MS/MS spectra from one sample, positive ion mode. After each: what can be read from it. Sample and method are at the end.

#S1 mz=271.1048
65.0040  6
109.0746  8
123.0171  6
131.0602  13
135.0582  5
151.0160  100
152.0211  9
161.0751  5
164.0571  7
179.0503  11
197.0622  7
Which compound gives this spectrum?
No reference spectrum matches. Formula: undetermined. By mass alone: 164.0571 C6H6N5O+, 131.0602 C8H7N2+. RT 2.2 min.

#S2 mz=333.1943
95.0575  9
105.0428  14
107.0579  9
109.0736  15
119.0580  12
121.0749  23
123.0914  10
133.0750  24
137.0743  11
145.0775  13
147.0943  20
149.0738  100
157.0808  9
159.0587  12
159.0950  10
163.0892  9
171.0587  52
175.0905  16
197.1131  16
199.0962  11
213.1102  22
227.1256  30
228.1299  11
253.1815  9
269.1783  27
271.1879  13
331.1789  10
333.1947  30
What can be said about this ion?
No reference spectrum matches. Formula: undetermined. Losses from the precursor: CH2O2 + H2O to 269.1783. By mass alone: 123.0914 C7H11N2+. RT 5.0 min.

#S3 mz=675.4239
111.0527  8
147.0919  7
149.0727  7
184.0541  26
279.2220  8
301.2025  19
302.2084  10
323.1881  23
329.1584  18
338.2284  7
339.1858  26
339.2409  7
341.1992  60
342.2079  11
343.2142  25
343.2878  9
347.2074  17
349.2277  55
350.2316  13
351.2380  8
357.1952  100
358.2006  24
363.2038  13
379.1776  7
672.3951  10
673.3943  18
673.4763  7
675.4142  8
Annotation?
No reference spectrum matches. Formula: undetermined. RT 5.1 min.

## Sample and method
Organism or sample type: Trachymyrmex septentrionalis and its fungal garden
Mass spectrometer: impact HD
Latitude and longitude as deposited: 39.92 N, 74.52 W
Extract: dichloromethane:methanol 2:1
Material: fungus garden
Data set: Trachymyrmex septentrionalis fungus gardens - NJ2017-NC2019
